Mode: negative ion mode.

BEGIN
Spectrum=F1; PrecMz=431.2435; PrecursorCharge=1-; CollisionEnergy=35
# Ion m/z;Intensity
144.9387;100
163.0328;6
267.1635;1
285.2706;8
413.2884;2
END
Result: Ion formula probably C25H35O6-. A better scan would help confirm this. Some main peaks are unassigned, so the spectrum may be mixed. Retention 83.1 min.

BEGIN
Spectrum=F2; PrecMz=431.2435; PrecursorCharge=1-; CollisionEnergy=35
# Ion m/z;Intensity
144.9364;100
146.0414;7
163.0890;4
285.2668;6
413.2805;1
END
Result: Ion formula probably C25H35O6-. A better scan would help confirm this. Some main peaks are unassigned, so the spectrum may be mixed. Retention 83.1 min.

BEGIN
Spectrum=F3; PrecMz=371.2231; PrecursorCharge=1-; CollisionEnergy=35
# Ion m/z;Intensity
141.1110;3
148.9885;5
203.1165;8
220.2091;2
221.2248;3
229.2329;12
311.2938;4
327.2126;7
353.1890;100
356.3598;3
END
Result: Ion formula probably C23H31O4-. A better scan would help confirm this. Some main peaks are unassigned, so the spectrum may be mixed. Retention 83.1 min.

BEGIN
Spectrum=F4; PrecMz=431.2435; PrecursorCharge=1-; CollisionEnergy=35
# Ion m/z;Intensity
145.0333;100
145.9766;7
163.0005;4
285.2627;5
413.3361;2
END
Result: Ion formula probably C25H35O6-. Some main peaks are unassigned, so the spectrum may be mixed. Retention 83.2 min.

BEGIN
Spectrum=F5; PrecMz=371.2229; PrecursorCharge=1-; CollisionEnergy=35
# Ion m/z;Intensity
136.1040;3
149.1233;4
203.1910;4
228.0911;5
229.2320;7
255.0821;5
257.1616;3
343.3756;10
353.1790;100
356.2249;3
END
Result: Ion formula probably C23H31O4-. A better scan would help confirm this. Some main peaks are unassigned, so the spectrum may be mixed. Retention 83.2 min.

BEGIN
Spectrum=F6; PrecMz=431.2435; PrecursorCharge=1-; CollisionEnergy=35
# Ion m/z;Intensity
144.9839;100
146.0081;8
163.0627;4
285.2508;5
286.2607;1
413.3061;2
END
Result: Ion formula probably C25H35O6-. A better scan would help confirm this. Some main peaks are unassigned, so the spectrum may be mixed. Retention 83.2 min.

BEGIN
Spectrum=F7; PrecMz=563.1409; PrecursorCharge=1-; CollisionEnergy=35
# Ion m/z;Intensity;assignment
269.0599;100;
311.1348;4;
413.1523;1;
431.1362;21;C22H23O9-
443.1953;3;
END
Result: [M-H]- of C26H28O14; a weak lead is Apiin, O=c1cc(-c2ccc(O)cc2)oc2cc(OC3OC(CO)C(O)C(O)C3OC3OCC(O)(CO)C3O)cc(O)c12 or something close to it. Confidence 0.63. Retention 83.3 min.
Possible structures for C26H28O14 [M-H]- (probability): Apiin, O=c1cc(-c2ccc(O)cc2)oc2cc(OC3OC(CO)C(O)C(O)C3OC3OCC(O)(CO)C3O)cc(O)c12 0.10 | something else 0.90

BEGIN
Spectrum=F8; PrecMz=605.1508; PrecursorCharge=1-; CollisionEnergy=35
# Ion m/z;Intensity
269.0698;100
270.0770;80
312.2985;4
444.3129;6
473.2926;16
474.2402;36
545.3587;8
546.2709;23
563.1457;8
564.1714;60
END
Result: Ion formula probably C28H29O15-. A better scan would help confirm this. Some main peaks are unassigned, so the spectrum may be mixed. Retention 83.3 min.

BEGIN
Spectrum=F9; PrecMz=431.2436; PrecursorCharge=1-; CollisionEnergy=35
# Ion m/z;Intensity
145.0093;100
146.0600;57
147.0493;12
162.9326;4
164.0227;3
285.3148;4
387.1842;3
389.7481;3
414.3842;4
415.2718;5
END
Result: Ion formula probably C25H35O6-. A better scan would help confirm this. Some main peaks are unassigned, so the spectrum may be mixed. Retention 83.3 min.

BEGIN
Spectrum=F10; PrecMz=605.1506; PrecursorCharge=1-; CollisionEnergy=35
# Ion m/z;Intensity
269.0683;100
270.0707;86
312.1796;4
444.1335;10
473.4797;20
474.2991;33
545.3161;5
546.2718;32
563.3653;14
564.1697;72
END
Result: Ion formula probably C28H29O15-. A better scan would help confirm this. Retention 83.3 min.

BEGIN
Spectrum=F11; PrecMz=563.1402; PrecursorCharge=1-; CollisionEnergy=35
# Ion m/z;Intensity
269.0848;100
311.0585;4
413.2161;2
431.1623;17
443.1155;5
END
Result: The ion is C26H27O14-. A better scan would help confirm this. Some main peaks are unassigned, so the spectrum may be mixed. Retention 83.4 min.

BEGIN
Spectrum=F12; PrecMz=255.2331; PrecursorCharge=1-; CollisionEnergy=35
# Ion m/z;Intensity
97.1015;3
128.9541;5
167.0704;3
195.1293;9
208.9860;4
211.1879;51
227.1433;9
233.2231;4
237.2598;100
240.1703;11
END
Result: Ion formula probably C16H31O2-. A better scan would help confirm this. Some main peaks are unassigned, so the spectrum may be mixed. Retention 83.4 min.

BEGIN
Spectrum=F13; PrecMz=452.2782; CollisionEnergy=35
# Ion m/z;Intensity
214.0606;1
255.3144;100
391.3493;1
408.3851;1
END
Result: Ion formula probably C21H43NO7P-. A better scan would help confirm this. Retention 83.4 min.

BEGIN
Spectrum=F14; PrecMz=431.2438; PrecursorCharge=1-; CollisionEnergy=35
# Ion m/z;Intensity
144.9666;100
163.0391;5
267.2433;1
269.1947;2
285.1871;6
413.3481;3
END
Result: Ion formula probably C25H35O6-. A better scan would help confirm this. Some main peaks are unassigned, so the spectrum may be mixed. Retention 83.5 min.

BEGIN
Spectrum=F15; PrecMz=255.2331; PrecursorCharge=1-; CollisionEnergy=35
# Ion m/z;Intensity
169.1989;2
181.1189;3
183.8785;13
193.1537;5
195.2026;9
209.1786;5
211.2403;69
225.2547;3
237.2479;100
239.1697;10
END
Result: Ion formula probably C16H31O2-. A better scan would help confirm this. Some main peaks are unassigned, so the spectrum may be mixed. Retention 83.5 min.

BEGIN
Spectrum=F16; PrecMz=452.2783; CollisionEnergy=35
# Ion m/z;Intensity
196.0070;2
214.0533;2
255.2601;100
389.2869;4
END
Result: Ion formula probably C21H43NO7P-. A better scan would help confirm this. Retention 83.5 min.

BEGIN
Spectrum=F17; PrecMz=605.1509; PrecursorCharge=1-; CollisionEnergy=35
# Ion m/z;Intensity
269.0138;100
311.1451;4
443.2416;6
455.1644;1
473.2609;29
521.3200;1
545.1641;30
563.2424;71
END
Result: Ion formula probably C28H29O15-. A better scan would help confirm this. Retention 83.5 min.

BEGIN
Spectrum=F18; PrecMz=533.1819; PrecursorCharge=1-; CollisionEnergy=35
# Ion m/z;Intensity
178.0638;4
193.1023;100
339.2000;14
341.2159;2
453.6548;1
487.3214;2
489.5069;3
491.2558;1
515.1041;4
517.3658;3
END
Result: Candidate ion formulas, none certain: C22H33N2O11S- (65% of fragment height). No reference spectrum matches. Retention 83.5 min.

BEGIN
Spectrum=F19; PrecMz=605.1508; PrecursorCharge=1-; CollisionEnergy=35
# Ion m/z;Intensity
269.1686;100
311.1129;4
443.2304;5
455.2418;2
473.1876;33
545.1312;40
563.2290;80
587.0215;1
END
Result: Ion formula probably C28H29O15-. A better scan would help confirm this. Some main peaks are unassigned, so the spectrum may be mixed. Retention 83.6 min.

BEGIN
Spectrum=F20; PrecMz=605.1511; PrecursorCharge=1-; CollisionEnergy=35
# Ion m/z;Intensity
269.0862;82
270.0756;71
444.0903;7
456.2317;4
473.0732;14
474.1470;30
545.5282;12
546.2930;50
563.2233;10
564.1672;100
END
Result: Ion formula probably C28H29O15-. A better scan would help confirm this. Some main peaks are unassigned, so the spectrum may be mixed. Retention 83.7 min.

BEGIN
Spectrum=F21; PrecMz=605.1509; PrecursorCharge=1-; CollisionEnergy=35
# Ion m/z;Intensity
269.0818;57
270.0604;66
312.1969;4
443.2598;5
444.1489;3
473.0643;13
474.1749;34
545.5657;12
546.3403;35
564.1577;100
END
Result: Ion formula probably C28H29O15-. Some main peaks are unassigned, so the spectrum may be mixed. Retention 83.8 min.

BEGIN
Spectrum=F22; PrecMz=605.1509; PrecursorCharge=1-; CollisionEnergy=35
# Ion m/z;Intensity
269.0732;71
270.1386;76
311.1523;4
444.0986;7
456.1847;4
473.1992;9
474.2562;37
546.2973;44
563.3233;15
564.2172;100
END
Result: Ion formula probably C28H29O15-. A better scan would help confirm this. Some main peaks are unassigned, so the spectrum may be mixed. Retention 83.8 min.

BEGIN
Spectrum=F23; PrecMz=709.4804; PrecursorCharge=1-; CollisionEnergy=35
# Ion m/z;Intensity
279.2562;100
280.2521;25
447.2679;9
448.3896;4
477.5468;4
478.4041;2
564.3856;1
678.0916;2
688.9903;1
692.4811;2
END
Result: Ion formula probably C40H70O8P-. A better scan would help confirm this. Some main peaks are unassigned, so the spectrum may be mixed. Retention 83.8 min.

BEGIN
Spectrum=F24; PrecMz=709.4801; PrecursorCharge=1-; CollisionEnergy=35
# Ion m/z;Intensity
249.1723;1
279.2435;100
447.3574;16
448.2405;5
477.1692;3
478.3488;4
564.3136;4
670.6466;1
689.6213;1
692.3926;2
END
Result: Ion formula probably C40H70O8P-. A better scan would help confirm this. Retention 83.9 min.

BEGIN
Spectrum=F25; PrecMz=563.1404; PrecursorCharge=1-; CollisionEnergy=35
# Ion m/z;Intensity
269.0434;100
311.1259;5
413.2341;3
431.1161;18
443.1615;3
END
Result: The ion is C26H27O14-. A better scan would help confirm this. Retention 84.0 min.

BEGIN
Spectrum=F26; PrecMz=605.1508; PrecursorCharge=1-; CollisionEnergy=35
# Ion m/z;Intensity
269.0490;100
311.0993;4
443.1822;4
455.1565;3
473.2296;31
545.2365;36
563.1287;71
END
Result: Ion formula probably C28H29O15-. A better scan would help confirm this. Some main peaks are unassigned, so the spectrum may be mixed. Retention 84.0 min.

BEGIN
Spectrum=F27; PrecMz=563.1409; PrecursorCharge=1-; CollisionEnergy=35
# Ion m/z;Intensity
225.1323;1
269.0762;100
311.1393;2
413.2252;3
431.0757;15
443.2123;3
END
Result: The ion is C26H27O14-. A better scan would help confirm this. Some main peaks are unassigned, so the spectrum may be mixed. Retention 84.0 min.

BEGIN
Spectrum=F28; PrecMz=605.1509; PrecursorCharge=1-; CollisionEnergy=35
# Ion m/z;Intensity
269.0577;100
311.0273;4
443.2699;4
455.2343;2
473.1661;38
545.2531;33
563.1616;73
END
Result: Ion formula probably C28H29O15-. A better scan would help confirm this. Some main peaks are unassigned, so the spectrum may be mixed. Retention 84.0 min.

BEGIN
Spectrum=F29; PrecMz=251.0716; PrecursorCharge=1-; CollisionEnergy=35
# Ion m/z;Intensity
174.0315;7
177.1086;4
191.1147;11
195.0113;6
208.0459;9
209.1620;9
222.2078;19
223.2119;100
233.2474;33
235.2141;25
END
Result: Ion formula probably C16H11O3-. Retention 84.1 min.

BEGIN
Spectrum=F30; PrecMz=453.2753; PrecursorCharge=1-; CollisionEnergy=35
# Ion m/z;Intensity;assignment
145.0816;3;
197.0893;2;
215.1158;1;
255.2081;100;C14H27N2O2-
289.2001;2;
307.1919;3;
407.2838;9;
409.3562;8;
435.4153;2;
END
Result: Ion formula probably C27H37N2O4-. Confidence 0.58. Retention 84.1 min.

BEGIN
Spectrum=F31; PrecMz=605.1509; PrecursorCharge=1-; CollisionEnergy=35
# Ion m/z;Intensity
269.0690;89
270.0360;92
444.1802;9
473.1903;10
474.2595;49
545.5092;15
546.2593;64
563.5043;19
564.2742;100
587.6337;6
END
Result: Ion formula probably C28H29O15-. A better scan would help confirm this. Some main peaks are unassigned, so the spectrum may be mixed. Retention 84.1 min.

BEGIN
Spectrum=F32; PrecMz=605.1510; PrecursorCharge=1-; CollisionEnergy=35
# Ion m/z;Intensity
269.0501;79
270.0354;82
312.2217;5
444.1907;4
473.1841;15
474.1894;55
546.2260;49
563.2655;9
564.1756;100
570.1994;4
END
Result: Ion formula probably C28H29O15-. A better scan would help confirm this. Some main peaks are unassigned, so the spectrum may be mixed. Retention 84.2 min.

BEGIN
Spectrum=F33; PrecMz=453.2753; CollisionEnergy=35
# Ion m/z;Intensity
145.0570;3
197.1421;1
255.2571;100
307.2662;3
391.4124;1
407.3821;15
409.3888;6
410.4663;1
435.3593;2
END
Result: Candidate ion formulas, none certain: C27H37N2O4- (46% of fragment height). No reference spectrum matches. Retention 84.2 min.

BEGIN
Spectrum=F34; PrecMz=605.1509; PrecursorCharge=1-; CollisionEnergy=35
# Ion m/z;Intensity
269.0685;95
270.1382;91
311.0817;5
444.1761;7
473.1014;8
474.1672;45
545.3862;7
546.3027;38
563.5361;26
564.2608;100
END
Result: Ion formula probably C28H29O15-. A better scan would help confirm this. Some main peaks are unassigned, so the spectrum may be mixed. Retention 84.2 min.

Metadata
Listed for the study as a whole: Petroselinum crispum, blank sample
Instrument: LTQ-FT (Thermo Fisher Scientific)
Run details: organism: Petroselinum crispum; cultivar: Paramount; treatment: greenhouse grown, 15N labeled; tissue: shoot
Study: LC-MS analysis of parsley
Accession: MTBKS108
